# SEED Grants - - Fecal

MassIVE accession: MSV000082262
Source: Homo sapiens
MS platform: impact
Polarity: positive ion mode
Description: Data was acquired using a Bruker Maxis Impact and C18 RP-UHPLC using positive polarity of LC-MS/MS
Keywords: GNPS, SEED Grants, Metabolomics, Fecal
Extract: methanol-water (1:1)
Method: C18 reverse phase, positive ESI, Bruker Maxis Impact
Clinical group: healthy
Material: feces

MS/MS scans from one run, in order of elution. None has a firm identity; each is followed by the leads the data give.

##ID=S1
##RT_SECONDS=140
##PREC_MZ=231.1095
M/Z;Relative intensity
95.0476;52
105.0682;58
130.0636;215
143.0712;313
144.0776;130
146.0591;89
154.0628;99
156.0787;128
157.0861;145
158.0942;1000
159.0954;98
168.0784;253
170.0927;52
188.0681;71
Mass differences fit C2H5NO2 to 156.0787. Formula candidates: C8H15N4O4+ 0.75. The first would be C8H14N4O4 as [M+H]+. If C8H15N4O4+: fragments: 188.0681 C6H10N3O4+, 170.0927 C7H12N3O2+, 168.0784 C7H10N3O2+, 144.0776 C5H10N3O2+. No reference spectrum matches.

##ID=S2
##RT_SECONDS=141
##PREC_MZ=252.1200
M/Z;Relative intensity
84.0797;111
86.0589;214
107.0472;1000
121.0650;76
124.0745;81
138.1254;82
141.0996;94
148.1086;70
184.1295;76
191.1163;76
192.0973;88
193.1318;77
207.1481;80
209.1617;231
Small ions: 86.0589 C4H8NO+, 84.0797 C5H10N+. Formula: undetermined. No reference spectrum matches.

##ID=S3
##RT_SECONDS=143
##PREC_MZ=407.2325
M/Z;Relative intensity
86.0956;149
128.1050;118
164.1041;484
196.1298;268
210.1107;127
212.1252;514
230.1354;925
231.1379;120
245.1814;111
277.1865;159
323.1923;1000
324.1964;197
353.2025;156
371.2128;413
Mass differences fit 2 H2O to 371.2128, 3 H2O to 353.2025, C6H10O5 to 245.1814. Small ions: 86.0956 C5H12N+. Formula candidates: C17H35N4O5S+ 0.20. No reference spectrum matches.

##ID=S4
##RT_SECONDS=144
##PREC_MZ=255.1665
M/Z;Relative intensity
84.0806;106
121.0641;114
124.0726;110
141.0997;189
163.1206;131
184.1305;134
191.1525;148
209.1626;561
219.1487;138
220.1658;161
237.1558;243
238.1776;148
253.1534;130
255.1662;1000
Mass differences fit H2O to 237.1558, CH2O2 to 209.1626, CH2O2 + H2O to 191.1525. Small ions: 84.0806 C5H10N+. Often a marker: 84.0806 (lysine or pipecolate immonium); isomers are possible. Formula: undetermined. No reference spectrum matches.

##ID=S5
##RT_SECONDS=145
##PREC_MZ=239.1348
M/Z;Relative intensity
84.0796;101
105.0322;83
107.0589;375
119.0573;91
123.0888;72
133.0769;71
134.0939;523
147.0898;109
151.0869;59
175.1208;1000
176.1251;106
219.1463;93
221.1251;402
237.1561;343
Mass differences fit H2O to 221.1251. Small ions: 84.0796 C5H10N+. Formula candidates: C7H19N4O5+ 0.09. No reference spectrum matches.

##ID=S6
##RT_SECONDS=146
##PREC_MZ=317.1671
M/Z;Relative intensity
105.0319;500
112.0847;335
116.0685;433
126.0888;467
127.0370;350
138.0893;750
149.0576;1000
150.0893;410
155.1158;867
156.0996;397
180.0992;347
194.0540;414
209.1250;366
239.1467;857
Mass differences fit C6H10O5 to 155.1158. Formula: undetermined. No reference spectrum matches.

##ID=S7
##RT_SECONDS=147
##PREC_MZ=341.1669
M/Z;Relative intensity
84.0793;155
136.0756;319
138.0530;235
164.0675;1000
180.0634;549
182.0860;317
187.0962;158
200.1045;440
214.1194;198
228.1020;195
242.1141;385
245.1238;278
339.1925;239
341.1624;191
Small ions: 84.0793 C5H10N+. Often a marker: 84.0793 (lysine or pipecolate immonium); isomers are possible. Formula: undetermined. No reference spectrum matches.

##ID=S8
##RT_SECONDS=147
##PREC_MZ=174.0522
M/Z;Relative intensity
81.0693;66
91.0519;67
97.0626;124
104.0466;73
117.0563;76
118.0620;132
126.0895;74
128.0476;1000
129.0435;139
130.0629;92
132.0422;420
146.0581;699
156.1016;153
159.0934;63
Mass differences fit CO to 146.0581, C2H2O to 132.0422, CH2O2 to 128.0476. Formula candidates: C5H8N3O4+ 0.29. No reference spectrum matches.

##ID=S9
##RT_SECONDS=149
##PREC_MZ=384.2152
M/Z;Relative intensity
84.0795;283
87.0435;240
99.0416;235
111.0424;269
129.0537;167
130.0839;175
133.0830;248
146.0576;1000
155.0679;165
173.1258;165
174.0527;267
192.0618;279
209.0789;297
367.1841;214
Small ions: 87.0435 C4H7O2+, 84.0795 C5H10N+. Often a marker: 84.0795 (lysine or pipecolate immonium); isomers are possible. Formula: undetermined. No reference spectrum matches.

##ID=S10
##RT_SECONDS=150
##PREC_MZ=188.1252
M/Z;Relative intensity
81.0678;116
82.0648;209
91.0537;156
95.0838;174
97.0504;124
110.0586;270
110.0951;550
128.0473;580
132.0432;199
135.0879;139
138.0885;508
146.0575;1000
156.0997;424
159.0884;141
Mass differences fit CH4O to 156.0997. Formula: undetermined. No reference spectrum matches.

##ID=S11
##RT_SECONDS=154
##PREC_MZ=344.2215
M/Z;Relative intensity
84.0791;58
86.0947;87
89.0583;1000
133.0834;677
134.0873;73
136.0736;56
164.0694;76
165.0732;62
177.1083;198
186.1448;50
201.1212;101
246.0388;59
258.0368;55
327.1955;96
Small ions: 89.0583 C4H9O2+, 86.0947 C5H12N+, 84.0791 C5H10N+. Often a marker: 89.0583 (polyethylene glycol unit); isomers are possible. Formula: undetermined. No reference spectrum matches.

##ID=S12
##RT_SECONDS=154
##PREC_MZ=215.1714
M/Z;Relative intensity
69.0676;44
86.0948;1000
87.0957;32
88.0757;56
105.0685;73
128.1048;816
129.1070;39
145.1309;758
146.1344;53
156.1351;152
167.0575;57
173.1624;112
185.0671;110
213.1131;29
Mass differences fit C2H2O to 173.1624. Small ions: 86.0948 C5H12N+. Often a marker: 86.0948 (leucine or isoleucine immonium); isomers are possible. Formula: undetermined. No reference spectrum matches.

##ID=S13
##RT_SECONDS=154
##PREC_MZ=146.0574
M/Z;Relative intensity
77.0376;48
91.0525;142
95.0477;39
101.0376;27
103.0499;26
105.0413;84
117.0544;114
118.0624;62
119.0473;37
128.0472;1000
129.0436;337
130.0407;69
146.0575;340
Mass differences fit H2O to 128.0472. Small ions: 117.0544 C5H9O3+. Formula: undetermined. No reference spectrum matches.

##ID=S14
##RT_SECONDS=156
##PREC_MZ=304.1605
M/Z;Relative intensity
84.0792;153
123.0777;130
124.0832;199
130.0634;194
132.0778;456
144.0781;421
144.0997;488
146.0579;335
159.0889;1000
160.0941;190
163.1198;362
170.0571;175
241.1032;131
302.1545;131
Small ions: 84.0792 C5H10N+. Often a marker: 84.0792 (lysine or pipecolate immonium); isomers are possible. Formula: undetermined. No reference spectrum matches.

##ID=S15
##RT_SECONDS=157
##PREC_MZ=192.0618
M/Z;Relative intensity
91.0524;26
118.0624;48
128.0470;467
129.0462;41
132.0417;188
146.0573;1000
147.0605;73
Mass differences fit CH2O2 to 146.0573, C2H4O2 to 132.0417, CH2O2 + H2O to 128.0470. Formula: undetermined. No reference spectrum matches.

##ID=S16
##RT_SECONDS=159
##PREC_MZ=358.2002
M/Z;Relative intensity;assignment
84.0787;161;
86.0952;174;C5H12N+
87.0432;168;C4H7O2+
89.0579;420;
103.0369;1000;
105.0314;153;C2H5N2O3+
110.0691;160;
116.0693;193;C5H10NO2+
133.0831;412;
151.0831;188;
163.0723;169;C5H11N2O4+
164.0681;170;
197.1236;149;
356.2152;155;
Ion formula probably C16H28N3O6+. This spectrum alone may not be enough to confirm it.

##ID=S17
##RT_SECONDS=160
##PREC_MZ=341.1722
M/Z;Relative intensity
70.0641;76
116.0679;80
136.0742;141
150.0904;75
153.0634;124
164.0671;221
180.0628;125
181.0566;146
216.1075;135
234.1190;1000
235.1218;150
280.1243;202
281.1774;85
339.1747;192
Small ions: 70.0641 C4H8N+. Formula: undetermined. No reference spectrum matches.

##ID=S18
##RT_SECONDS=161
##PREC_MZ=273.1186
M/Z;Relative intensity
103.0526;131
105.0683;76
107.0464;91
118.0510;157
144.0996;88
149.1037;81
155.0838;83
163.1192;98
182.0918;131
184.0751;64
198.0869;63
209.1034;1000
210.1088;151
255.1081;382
Mass differences fit H2O to 255.1081, CH2O2 + H2O to 209.1034. Formula candidates: C10H17N4O5+ 0.17. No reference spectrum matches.

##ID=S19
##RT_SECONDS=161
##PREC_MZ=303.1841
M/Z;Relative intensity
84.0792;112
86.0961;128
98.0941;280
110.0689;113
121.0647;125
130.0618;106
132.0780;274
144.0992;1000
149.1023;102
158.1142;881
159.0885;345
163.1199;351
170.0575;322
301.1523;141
Small ions: 86.0961 C5H12N+, 84.0792 C5H10N+. Formula: undetermined. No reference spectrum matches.

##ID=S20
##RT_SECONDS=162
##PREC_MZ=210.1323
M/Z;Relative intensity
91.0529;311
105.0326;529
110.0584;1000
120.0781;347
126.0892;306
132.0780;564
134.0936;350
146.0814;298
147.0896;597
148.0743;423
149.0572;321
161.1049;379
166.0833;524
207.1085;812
Formula: undetermined. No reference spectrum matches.

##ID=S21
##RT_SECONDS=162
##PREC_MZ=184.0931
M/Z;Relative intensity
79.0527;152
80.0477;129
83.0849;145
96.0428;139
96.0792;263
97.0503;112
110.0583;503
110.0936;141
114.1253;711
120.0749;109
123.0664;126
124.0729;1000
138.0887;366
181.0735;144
Mass differences fit CH2O2 to 138.0887, C2H4O2 to 124.0729, C2H2O3 to 110.0936. Small ions: 83.0849 C6H11+. Formula: undetermined. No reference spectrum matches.

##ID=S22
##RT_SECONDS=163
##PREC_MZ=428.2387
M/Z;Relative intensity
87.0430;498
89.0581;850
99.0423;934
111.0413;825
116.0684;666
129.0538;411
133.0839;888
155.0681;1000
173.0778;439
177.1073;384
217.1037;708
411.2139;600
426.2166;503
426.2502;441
Mass differences fit NH3 to 411.2139. Small ions: 89.0581 C4H9O2+, 87.0430 C4H7O2+. Often a marker: 89.0581 (polyethylene glycol unit); isomers are possible. Formula: undetermined. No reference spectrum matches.

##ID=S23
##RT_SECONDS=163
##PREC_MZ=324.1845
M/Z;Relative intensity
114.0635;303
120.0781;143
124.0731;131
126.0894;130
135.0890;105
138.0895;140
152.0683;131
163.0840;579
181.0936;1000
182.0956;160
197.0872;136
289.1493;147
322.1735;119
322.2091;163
Mass differences fit H2O + NH3 to 289.1493. Formula: undetermined. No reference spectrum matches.

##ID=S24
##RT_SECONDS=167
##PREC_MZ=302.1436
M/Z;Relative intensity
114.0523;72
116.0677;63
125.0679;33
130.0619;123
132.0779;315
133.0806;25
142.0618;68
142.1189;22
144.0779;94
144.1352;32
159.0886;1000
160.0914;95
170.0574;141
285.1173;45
Formula: undetermined. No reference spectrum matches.

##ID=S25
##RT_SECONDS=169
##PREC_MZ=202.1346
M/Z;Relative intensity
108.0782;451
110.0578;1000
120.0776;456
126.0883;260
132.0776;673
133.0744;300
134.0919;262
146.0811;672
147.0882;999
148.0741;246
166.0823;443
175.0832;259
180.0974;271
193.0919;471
Formula: undetermined. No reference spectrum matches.

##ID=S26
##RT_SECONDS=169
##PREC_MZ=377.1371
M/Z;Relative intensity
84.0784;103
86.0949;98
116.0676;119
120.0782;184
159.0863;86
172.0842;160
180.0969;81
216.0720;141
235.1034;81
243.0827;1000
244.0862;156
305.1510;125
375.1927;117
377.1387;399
Small ions: 86.0949 C5H12N+. Formula: undetermined. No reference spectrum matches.

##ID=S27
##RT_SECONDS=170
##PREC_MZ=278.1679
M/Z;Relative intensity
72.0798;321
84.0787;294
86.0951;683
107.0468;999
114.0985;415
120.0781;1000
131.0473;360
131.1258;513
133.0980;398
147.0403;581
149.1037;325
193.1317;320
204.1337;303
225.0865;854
Small ions: 86.0951 C5H12N+, 72.0798 C4H10N+. Often a marker: 86.0951 (leucine or isoleucine immonium); isomers are possible. Formula: undetermined. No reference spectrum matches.

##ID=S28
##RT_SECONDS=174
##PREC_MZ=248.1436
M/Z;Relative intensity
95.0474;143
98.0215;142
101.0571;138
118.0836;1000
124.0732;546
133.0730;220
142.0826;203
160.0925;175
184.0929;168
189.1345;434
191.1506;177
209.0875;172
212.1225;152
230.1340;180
Mass differences fit H2O to 230.1340, 2 H2O to 212.1225. Formula: undetermined. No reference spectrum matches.

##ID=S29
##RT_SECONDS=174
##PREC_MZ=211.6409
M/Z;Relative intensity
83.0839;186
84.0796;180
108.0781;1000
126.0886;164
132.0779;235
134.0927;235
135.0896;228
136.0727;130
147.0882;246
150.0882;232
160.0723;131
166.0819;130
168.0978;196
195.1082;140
Formula: undetermined. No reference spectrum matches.
